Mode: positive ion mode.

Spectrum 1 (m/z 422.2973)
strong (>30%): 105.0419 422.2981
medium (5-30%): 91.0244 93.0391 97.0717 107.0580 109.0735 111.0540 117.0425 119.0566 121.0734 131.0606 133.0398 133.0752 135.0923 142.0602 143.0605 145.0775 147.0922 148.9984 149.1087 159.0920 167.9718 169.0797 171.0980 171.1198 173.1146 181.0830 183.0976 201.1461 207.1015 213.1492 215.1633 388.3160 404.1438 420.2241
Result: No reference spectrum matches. Formula: undetermined. Small ions: 159.0920 C10H11N2+, 147.0922 C9H11N2+, 143.0605 C9H7N2+, 135.0923 C8H11N2+, 131.0606 C8H7N2+. Commonly read as 159.0920 (tryptophan immonium), though other structures fit. tR 4.7 min.

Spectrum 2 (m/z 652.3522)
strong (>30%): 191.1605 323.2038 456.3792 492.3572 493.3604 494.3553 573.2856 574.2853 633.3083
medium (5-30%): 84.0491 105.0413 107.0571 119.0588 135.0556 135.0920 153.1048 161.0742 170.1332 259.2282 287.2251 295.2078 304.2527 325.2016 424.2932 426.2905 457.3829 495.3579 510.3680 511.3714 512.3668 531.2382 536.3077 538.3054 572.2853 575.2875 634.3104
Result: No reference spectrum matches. Formula: undetermined. Small ions: 135.0920 C8H11N2+. tR 5.8 min.

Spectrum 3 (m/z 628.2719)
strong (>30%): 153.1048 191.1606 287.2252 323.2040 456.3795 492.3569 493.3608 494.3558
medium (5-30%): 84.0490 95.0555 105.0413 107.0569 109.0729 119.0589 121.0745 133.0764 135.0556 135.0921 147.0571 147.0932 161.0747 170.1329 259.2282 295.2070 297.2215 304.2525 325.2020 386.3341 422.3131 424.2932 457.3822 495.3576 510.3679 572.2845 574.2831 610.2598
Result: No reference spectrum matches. Formula: undetermined. Small ions: 135.0921 C8H11N2+, 133.0764 C8H9N2+. tR 5.5 min.

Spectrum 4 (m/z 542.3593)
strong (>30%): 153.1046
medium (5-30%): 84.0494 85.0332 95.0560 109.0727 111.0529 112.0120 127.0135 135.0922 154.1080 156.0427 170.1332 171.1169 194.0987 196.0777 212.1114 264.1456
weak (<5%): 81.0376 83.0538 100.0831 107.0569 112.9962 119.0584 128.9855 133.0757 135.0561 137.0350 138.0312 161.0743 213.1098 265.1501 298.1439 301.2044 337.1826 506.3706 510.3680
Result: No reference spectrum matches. Formula: undetermined. Small ions: 171.1169 C13H15+, 135.0922 C8H11N2+. tR 4.3 min.

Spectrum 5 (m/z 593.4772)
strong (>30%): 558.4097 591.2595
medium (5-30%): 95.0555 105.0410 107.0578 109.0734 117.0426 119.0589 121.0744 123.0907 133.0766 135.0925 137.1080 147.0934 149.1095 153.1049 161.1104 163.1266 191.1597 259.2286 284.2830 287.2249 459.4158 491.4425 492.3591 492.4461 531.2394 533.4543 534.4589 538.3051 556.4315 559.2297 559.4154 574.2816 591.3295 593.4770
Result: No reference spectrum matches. Formula: undetermined. Precursor loses C2H4O2 to 533.4543. Small ions: 133.0766 C8H9N2+. tR 5.2 min.

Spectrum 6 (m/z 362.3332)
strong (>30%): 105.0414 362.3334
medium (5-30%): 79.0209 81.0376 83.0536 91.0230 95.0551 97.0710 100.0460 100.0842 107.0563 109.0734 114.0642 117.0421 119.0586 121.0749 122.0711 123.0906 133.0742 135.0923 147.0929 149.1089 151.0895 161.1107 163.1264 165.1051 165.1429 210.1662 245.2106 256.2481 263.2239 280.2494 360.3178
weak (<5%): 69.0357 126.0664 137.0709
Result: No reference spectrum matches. Formula: undetermined. Small ions: 135.0923 C8H11N2+, 122.0711 C6H8N3+. tR 5.6 min.

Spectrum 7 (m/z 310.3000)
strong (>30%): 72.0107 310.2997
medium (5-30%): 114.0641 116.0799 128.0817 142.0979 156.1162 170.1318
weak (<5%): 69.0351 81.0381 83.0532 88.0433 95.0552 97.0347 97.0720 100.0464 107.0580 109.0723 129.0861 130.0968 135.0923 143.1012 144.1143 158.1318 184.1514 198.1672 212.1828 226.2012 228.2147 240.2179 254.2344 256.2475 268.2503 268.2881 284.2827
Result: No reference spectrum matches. Formula: undetermined. Precursor loses C2H2O to 268.2881. tR 5.6 min.

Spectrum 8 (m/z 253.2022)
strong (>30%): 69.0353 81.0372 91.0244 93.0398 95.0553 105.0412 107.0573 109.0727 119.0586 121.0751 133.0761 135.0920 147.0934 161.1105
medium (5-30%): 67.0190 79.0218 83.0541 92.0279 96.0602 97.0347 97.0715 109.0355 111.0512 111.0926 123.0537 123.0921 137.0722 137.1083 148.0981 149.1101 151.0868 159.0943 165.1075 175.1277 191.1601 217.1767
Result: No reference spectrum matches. Formula: undetermined. Small ions: 151.0868 C8H11N2O+, 135.0920 C8H11N2+, 123.0921 C7H11N2+. tR 4.7 min.

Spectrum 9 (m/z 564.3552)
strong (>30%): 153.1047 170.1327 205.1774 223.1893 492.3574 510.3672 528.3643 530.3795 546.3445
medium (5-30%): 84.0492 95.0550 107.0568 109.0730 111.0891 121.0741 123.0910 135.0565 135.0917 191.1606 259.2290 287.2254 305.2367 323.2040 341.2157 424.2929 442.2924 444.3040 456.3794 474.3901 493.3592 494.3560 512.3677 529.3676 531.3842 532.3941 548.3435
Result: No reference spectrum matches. Formula: undetermined. Precursor loses H2O to 546.3445. Small ions: 135.0917 C8H11N2+. tR 4.6 min.

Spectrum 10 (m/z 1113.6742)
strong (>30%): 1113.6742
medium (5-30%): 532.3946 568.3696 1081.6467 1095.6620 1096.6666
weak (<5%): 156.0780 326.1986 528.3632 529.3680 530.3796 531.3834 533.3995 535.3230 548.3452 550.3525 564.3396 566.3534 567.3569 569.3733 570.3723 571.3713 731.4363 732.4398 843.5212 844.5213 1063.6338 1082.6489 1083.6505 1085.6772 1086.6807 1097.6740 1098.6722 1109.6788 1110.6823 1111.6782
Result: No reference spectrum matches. Formula: undetermined. Precursor loses H2O to 1095.6620, CO to 1085.6772, CH4O to 1081.6467. tR 4.3 min.

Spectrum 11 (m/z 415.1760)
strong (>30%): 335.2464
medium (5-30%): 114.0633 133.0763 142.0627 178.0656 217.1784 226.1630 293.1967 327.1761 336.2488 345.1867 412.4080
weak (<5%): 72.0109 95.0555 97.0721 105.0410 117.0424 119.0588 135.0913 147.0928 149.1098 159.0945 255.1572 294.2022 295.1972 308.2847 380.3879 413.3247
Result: Reads as metal adduct ion. (p = 0.57). tR 4.7 min.

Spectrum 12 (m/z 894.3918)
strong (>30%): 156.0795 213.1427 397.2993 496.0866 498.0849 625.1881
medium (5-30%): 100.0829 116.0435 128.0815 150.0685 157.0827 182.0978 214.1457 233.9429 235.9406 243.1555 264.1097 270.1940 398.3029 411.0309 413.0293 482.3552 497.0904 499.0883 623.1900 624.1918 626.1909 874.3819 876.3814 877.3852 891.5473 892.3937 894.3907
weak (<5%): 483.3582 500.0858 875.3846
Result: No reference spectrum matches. Formula: undetermined. Precursor loses H2O to 876.3814, HF to 874.3819. Small ions: 128.0815 C5H10N3O+. tR 4.3 min.

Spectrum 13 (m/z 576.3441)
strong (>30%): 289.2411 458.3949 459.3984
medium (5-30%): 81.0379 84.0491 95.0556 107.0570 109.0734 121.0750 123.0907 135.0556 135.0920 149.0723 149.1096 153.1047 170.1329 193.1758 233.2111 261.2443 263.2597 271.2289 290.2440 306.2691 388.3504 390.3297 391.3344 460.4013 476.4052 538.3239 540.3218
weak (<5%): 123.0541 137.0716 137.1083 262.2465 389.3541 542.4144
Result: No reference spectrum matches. Formula: undetermined. Precursor loses 2 H2O to 540.3218. Small ions: 135.0920 C8H11N2+. tR 4.8 min.

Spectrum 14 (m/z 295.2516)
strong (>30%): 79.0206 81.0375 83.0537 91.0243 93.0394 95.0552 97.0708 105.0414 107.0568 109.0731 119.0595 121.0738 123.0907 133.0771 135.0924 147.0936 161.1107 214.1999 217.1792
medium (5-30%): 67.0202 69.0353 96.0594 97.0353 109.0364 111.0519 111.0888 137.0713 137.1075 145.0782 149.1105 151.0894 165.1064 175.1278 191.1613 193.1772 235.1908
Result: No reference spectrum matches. Formula: undetermined. tR 4.6 min.

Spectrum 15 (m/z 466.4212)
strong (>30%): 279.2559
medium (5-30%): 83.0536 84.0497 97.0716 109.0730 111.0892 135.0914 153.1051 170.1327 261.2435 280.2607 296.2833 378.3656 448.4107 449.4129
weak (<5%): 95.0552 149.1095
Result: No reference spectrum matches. Formula: undetermined. Precursor loses H2O to 448.4107. Small ions: 135.0914 C8H11N2+. tR 5.8 min.

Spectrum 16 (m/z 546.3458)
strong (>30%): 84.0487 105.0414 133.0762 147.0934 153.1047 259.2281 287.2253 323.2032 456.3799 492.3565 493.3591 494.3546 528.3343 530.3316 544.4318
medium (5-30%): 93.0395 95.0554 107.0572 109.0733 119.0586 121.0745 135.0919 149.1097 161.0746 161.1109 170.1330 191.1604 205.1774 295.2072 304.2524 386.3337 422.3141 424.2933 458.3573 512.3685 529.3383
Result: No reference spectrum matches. Formula: undetermined. Precursor loses H2O to 528.3343. Small ions: 135.0919 C8H11N2+, 133.0762 C8H9N2+. tR 5.1 min.

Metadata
Species: Moorena bouillonii
Mass spectrometer: impact HD
This injection: setting: Guam; shrimp association: nonshrimp; latitude and longitude as deposited: 13.44 N, 144.64 E; extract: dichloromethane-methanol (2:1); material: cyanobacterial biomass
Title: Moorena bouillonii extracts
Repository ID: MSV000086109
